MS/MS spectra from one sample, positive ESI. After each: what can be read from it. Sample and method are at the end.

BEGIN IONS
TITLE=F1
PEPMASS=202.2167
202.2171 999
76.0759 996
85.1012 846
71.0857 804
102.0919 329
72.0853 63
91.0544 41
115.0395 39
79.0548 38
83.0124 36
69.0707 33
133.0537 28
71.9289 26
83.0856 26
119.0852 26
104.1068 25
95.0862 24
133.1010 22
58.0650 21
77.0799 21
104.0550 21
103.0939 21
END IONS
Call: Ion C12H28NO+, likely [M+H]+ of C12H27NO; structure open. Retention time: 99 s.
Peak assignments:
71.0857: C5H11+
76.0759: C3H10NO+
85.1012: C6H13+
102.0919: C5H12NO+
202.2171: precursor

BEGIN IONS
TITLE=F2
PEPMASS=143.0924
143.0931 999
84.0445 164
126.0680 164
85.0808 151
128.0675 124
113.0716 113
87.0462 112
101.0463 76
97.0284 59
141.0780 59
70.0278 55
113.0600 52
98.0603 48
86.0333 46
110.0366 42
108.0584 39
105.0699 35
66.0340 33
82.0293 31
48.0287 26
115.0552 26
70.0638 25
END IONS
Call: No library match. Formula: undetermined. Precursor loses C3H6 to 101.0463. Low-mass fragments fit 113.0716 C5H9N2O+, 113.0600 C6H9O2+, 98.0603 C5H8NO+, 84.0445 C4H6NO+, 82.0293 C4H4NO+, 66.0340 C4H4N+. Possible markers: 84.0445 (glutamate or glutamine fragment). Retention time: 99 s.

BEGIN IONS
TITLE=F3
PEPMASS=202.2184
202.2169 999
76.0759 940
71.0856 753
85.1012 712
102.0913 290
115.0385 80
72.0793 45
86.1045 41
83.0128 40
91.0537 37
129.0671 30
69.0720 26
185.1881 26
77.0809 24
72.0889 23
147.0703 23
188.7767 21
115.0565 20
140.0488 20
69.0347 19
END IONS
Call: Ion C12H28NO+, likely [M+H]+ of C12H27NO; structure open. Retention time: 101 s.
Peak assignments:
71.0856: C5H11+
76.0759: C3H10NO+
85.1012: C6H13+
102.0913: C5H12NO+
202.2169: precursor

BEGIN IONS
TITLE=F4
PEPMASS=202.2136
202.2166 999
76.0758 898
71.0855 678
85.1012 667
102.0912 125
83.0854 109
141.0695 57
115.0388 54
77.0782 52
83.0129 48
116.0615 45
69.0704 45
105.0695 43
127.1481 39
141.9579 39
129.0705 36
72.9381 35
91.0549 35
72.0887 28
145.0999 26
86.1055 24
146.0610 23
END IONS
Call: Ion C12H28NO+, likely [M+H]+ of C12H27NO; structure open. Retention time: 105 s.
Peak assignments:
69.0704: C5H9+
71.0855: C5H11+
76.0758: C3H10NO+
83.0854: C6H11+
85.1012: C6H13+
102.0912: C5H12NO+
127.1481: C9H19+ loss of C3H9NO
202.2166: precursor

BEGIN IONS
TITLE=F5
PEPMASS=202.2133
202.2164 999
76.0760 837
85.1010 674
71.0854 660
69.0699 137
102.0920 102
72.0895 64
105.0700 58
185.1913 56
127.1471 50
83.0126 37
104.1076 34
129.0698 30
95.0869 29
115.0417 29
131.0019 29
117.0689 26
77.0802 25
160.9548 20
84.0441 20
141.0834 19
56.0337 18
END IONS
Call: Ion C12H28NO+, likely [M+H]+ of C12H27NO; structure open. Retention time: 107 s.
Peak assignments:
69.0699: C5H9+
71.0854: C5H11+
76.0760: C3H10NO+
85.1010: C6H13+
102.0920: C5H12NO+
104.1076: C5H14NO+ loss of C7H14
202.2164: precursor

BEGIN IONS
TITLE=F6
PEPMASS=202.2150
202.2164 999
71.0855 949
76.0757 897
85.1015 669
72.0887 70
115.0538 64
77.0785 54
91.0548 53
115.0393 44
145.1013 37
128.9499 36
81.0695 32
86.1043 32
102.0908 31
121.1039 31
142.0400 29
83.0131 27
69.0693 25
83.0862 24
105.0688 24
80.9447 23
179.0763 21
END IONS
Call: Ion C12H28NO+, likely [M+H]+ of C12H27NO; structure open. Retention time: 108 s.
Peak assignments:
71.0855: C5H11+
76.0757: C3H10NO+
85.1015: C6H13+
202.2164: precursor

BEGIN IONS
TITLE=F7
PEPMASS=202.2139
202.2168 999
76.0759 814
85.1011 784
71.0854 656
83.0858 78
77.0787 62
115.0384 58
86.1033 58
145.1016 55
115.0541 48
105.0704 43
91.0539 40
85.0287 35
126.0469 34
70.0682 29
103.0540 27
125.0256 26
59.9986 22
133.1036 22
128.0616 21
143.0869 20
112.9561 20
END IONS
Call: Ion C12H28NO+, likely [M+H]+ of C12H27NO; structure open. Retention time: 109 s.
Peak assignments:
71.0854: C5H11+
76.0759: C3H10NO+
83.0858: C6H11+
85.1011: C6H13+
202.2168: precursor

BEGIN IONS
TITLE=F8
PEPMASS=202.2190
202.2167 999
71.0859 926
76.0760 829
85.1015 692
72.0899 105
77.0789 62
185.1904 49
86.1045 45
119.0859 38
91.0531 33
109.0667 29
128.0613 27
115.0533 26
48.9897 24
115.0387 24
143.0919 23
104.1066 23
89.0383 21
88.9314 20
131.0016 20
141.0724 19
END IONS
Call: Ion C12H28NO+, likely [M+H]+ of C12H27NO; structure open. Retention time: 110 s.
Peak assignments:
71.0859: C5H11+
76.0760: C3H10NO+
85.1015: C6H13+
185.1904: C12H25O+ loss of NH3
202.2167: precursor

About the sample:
Organism or sample type: Talaromyces amestolkiae
Instrument: impact II
Study design: A set of extracts from Amazonian fungal strains (endophytes, soil and sediment fungi) analyzed by LC-MS on an Impact II instrument. Runs are different species, with no treatment groups.
Preparation in this study: Fungal extracts analyzed on a Bruker Impact II QTOF mass spectrometer.
Material: fungal extract
Dataset: Set of Amazonian fungal strains part 3
